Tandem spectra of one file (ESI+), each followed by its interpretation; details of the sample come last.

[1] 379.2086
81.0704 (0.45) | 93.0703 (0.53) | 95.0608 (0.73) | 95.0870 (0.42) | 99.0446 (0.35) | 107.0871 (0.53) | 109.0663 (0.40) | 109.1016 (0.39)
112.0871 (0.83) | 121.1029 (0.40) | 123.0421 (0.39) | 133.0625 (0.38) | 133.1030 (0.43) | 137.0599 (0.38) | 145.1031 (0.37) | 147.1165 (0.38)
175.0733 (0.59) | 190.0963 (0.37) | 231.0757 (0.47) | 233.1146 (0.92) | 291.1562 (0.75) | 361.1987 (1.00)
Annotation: Mass differences fit H2O to 361.1987. Fragments with one fitting formula: 109.1016 C8H13+, 95.0608 C5H7N2+, 93.0703 C7H9+, 81.0704 C6H9+. Retention 188 s.

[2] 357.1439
94.0655 (0.07) [C6H8N+] | 103.0545 (0.07) [C8H7+] | 105.0338 (0.06) [C7H5O+] | 106.0654 (0.05) [C7H8N+] | 120.0445 (0.33) [C7H6NO+] | 130.0863 (0.04) | 131.0491 (1.00) [C9H7O+] | 132.0525 (0.10)
146.0600 (1.00) [C9H8NO+] | 147.0633 (0.11) | 148.0755 (0.13) [C9H10NO+] | 163.0865 (0.17) [C9H11N2O+] | 174.0548 (0.10) [C10H8NO2+] | 192.0654 (0.05) [C10H10NO3+] | 201.0657 (0.10) [C11H9N2O2+] | 234.0910 (0.08) [C16H12NO+]
246.0755 (0.06) [C13H12NO4+] | 262.0858 (0.12) [C17H12NO2+ (loss of C2H9NO3)] | 280.0964 (0.38) [C17H14NO3+ (loss of C2H7NO2)] | 281.0999 (0.09) | 297.1231 (0.05) [C17H17N2O3+ (loss of C2H4O2)] | 339.1328 (0.08) [C19H19N2O4+ (loss of H2O)]
Annotation: Likely formula C19H20N2O5 ([M+H]+, ion C19H21N2O5+). Estimated probability 0.80. Retention 188 s.

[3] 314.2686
81.0704 (0.43) [C6H9+] | 83.0861 (0.13) [C6H11+] | 93.0703 (0.16) [C7H9+] | 95.0859 (0.46) [C7H11+] | 97.1026 (0.12) | 107.0858 (0.19) [C8H11+] | 109.1015 (0.29) [C8H13+] | 119.0856 (0.13) [C9H11+]
121.1013 (0.20) | 123.1169 (0.13) [C9H15+] | 133.1011 (0.16) | 149.0616 (0.27) | 149.0980 (0.33) | 161.1324 (0.13) [C12H17+] | 171.0803 (0.18) | 227.1429 (0.40)
243.2107 (0.14) [C18H27+ (loss of H9NO3)] | 269.1896 (0.72) | 279.2323 (0.14) [C18H31O2+ (loss of H2O + NH3)] | 296.2582 (0.23) [C18H34NO2+ (loss of H2O)] | 297.1903 (0.17) | 314.2690 (1.00) [precursor]
Annotation: Tentative composition C18H36NO3+. Estimated probability 0.84. Retention 189 s.

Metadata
Source given for the study: Homo sapiens
Acquired on: Q Exactive
Preparation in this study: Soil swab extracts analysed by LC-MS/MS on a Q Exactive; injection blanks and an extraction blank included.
Health: post rupture
Time: 10 days since placement
Material: soil beneath corpse left hip
Setting: pine forest
Treatment: corpse decomposition
Data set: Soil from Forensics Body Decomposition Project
